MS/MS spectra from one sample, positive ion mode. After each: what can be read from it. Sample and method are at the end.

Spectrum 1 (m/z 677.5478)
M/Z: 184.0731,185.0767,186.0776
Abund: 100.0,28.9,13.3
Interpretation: Reads as inorganic or metal-containing ion. A better scan would help confirm this. Confidence 0.78. It comes off at 44.2 min.

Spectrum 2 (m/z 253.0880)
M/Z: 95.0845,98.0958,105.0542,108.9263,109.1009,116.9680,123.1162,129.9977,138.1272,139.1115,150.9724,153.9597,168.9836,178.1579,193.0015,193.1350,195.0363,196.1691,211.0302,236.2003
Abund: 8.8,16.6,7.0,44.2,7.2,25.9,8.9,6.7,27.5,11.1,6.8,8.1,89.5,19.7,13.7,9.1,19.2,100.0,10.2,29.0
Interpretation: Fragments with one fitting formula: 139.1115 C9H15O+, 123.1162 C9H15+, 109.1009 C8H13+. It comes off at 44.3 min.

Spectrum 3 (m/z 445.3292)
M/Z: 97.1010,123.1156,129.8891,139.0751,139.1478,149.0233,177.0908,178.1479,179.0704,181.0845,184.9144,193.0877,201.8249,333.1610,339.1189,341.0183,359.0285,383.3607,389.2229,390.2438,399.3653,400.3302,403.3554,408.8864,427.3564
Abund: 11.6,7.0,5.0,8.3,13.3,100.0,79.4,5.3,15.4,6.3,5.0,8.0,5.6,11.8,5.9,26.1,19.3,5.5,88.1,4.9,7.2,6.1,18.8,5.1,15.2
ann: C7H13+,-,-,C8H11O2+,C10H19+,C8H5O3+,C11H13O2+,-,C10H11O3+,-,-,-,-,-,-,-,-,-,-,-,-,-,-,-,-
Interpretation: Best ion formula, uncertain: C28H45O4+. A better scan would help confirm this. Confidence 0.70. It comes off at 44.3 min.

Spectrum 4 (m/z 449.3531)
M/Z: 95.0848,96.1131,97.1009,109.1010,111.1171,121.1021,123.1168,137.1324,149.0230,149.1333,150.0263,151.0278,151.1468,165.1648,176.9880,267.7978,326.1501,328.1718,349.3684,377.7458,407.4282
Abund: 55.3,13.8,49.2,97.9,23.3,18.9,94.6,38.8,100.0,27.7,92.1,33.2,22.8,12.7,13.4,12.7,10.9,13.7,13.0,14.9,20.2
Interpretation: Fragments with one fitting formula: 137.1324 C10H17+, 123.1168 C9H15+, 111.1171 C8H15+, 109.1010 C8H13+, 97.1009 C7H13+, 95.0848 C7H11+. It comes off at 44.6 min.

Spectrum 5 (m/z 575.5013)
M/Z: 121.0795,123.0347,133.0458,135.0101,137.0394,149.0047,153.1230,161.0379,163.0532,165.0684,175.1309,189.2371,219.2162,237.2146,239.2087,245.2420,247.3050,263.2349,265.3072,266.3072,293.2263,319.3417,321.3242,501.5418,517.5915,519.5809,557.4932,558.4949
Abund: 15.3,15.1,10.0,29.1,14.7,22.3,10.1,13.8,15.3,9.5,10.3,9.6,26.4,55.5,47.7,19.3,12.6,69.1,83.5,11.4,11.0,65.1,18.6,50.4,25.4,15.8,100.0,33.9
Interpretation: Best ion formula, uncertain: C37H67O4+. It comes off at 44.8 min.

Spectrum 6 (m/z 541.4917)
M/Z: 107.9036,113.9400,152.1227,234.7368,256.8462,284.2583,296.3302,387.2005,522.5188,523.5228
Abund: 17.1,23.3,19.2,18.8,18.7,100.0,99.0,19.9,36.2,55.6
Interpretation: Best ion formula, uncertain: C32H65N2O4+. It comes off at 45.2 min.

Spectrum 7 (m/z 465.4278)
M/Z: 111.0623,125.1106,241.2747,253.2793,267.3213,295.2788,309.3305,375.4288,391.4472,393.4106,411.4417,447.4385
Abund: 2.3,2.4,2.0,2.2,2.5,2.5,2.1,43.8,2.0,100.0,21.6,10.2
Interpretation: Best ion formula, uncertain: C30H57O3+. Another ion of the same compound would help confirm this. It comes off at 45.2 min.

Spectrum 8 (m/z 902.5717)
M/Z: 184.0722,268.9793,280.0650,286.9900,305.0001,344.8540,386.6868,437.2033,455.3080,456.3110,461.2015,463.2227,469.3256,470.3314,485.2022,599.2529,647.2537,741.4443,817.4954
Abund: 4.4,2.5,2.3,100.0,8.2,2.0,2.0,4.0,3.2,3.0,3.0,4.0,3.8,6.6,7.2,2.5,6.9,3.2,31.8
ann: C5H15NO4P+,-,-,-,-,-,-,-,-,-,-,-,-,C22H48NO9+,-,-,-,-,-
Interpretation: A weak lead: PI 38:5, C47H81O13P, [M+NH4]+. Another ion of the same compound would help confirm this. Confidence 0.66. It comes off at 45.3 min.

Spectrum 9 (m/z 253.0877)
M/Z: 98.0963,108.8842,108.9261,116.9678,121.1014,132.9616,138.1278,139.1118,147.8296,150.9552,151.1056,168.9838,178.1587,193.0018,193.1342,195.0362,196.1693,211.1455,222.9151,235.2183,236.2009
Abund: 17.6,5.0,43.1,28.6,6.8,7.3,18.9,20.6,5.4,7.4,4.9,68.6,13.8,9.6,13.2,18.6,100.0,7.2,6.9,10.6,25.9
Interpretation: Fragments with one fitting formula: 139.1118 C9H15O+, 121.1014 C9H13+. It comes off at 45.4 min.

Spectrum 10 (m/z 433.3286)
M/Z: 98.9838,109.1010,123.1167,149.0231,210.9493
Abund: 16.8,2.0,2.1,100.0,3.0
ann: -,-,-,C8H5O3+,-
Interpretation: Best ion formula, uncertain: C27H45O4+. Confidence 0.58. It comes off at 45.5 min.
Candidates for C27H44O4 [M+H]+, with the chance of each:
2-O-decyl 1-O-nonyl benzene-1,2-dicarboxylate, CCCCCCCCCCOC(=O)c1ccccc1C(=O)OCCCCCCCCC 0.16
something else 0.84

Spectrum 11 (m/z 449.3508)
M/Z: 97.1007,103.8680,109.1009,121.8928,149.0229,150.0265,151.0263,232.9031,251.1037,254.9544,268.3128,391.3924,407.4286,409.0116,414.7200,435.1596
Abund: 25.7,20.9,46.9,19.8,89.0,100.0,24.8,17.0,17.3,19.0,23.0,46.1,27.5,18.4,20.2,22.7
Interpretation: Fragments with one fitting formula: 109.1009 C8H13+, 97.1007 C7H13+. It comes off at 45.6 min.

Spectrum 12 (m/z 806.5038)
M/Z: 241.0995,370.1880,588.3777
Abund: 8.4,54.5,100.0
ann: -,C22H25N3NaO+,-
Interpretation: C48H69N3NaO6+; most likely C48H69N3O6 as [M+Na]+. No structure assigned. Class: Benzene and substituted derivatives. A better scan would help confirm this. Confidence 0.75. It comes off at 45.8 min.
Candidates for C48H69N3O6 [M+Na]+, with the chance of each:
Irganox 3114, CC(C)(C)c1cc(Cn2c(=O)n(Cc3cc(C(C)(C)C)c(O)c(C(C)(C)C)c3)c(=O)n(Cc3cc(C(C)(C)C)c(O)c(C(C)(C)C)c3)c2=O)cc(C(C)(C)C)c1O 0.30
something else 0.70

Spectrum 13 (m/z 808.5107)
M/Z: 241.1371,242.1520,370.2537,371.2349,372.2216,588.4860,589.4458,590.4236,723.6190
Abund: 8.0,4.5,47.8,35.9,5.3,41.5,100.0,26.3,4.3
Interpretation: Best ion formula, uncertain: C48H69N3NaO6+. What was isolated is the M+2 isotope of that ion. Confidence 0.64. It comes off at 45.9 min.

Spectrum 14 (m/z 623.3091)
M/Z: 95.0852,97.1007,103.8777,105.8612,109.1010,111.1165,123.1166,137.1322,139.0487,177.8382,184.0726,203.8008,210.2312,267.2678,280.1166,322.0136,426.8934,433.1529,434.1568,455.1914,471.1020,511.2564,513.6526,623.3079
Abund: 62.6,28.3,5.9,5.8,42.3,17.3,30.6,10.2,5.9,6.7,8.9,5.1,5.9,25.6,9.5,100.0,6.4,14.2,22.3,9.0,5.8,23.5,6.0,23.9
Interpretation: Fragments with one fitting formula: 137.1322 C10H17+, 123.1166 C9H15+, 111.1165 C8H15+, 109.1010 C8H13+, 97.1007 C7H13+, 95.0852 C7H11+. It comes off at 46.0 min.

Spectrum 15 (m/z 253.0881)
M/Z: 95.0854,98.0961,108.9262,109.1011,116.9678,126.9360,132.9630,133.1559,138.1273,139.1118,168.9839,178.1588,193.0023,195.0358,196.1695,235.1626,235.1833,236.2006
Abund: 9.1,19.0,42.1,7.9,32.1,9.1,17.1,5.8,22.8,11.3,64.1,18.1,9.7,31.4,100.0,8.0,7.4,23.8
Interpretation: Fragments with one fitting formula: 139.1118 C9H15O+, 109.1011 C8H13+, 95.0854 C7H11+. It comes off at 46.4 min.

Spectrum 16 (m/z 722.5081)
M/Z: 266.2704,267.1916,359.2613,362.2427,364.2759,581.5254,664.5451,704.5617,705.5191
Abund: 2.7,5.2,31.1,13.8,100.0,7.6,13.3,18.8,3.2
ann: -,-,C26H33N+•,-,-,-,-,-,-
Interpretation: Composition C41H73NO7P+; not identified further. Class: Glycerophospholipids. A better scan would help confirm this. Confidence 0.98. It comes off at 46.5 min.

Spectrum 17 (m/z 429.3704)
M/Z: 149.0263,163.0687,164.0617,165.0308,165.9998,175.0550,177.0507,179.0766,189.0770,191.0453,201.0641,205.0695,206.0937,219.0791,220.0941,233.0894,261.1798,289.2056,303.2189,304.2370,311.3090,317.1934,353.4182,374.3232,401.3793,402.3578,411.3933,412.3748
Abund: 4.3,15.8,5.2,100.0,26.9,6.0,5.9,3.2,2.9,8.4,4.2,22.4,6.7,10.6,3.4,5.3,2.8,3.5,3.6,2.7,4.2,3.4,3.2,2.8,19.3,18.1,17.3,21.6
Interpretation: Composition C29H49O2+; not identified further. A better scan would help confirm this. Some main peaks are unassigned, so the spectrum may be mixed. It comes off at 46.6 min.

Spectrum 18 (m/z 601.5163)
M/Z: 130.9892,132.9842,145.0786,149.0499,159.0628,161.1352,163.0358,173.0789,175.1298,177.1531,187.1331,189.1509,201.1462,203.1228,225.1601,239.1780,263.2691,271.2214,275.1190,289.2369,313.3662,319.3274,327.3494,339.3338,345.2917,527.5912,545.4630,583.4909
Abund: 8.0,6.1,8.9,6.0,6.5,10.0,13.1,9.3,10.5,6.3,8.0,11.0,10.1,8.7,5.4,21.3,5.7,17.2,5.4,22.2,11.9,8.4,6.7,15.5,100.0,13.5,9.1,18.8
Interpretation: Best ion formula, uncertain: C39H69O4+. Some main peaks are unassigned, so the spectrum may be mixed. It comes off at 46.9 min.

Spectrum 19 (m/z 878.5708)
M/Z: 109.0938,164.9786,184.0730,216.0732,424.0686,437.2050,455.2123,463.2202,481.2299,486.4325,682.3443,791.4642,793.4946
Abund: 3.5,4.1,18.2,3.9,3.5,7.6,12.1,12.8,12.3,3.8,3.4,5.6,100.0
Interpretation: Best ion formula, uncertain: C45H85NO13P+. Another ion of the same compound would help confirm this. It comes off at 46.9 min.

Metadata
Source: Homo sapiens
Acquired on: LTQ Orbitrap Velos
Material: Calu-3 2B4 cells
Treatment: icMERS-CoV infection
Time: 12 hours
Method: lipidomics, positive mode
Study: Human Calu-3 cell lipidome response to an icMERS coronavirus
